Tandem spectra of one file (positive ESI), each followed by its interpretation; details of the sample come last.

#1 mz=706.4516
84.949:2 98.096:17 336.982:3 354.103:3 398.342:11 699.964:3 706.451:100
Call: Ion C39H64NO10+, likely [M+H]+ of C39H63NO10; structure open. Class: Steroids and steroid derivatives. RT 3.8 min.
Structure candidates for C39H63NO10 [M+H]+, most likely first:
beta-Chaconine, CC1CCC2C(C)C3C(CC4C5CC=C6CC(OC7OC(CO)C(O)C(O)C7OC7OC(C)C(O)C(O)C7O)CCC6(C)C5CCC43C)N2C1, p=0.30
beta2-Chaconine, CC1CCC2C(C)C3C(CC4C5CC=C6CC(OC7OC(CO)C(OC8OC(C)C(O)C(O)C8O)C(O)C7O)CCC6(C)C5CCC43C)N2C1, p=0.08
CC1CCC(C(C)C2(C)CCC3C2=CCC2C3CC=C3CC(OC4OC(CO)C(O)C(O)C4OC4OC(C)C(O)C(O)C4O)CCC32C)NC1, p=0.04
other, p=0.58
Peak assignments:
98.096 C6H12N+
398.342 C27H44NO+
706.451 precursor

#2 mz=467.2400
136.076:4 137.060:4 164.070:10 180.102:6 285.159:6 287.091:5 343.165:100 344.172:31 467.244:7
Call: The ion is C26H36NaO6+. Another ion of the same compound would help confirm this. Some main peaks are unassigned, so the spectrum may be mixed. RT 3.9 min.

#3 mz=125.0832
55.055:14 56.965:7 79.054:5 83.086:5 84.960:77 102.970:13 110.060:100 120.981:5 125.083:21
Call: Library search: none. No formula scored well. Small ions: 110.060 C6H8NO+, 55.055 C4H7+. RT 3.9 min.

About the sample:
Source given for the study: environmental samples
Instrument: Q Exactive
Sample: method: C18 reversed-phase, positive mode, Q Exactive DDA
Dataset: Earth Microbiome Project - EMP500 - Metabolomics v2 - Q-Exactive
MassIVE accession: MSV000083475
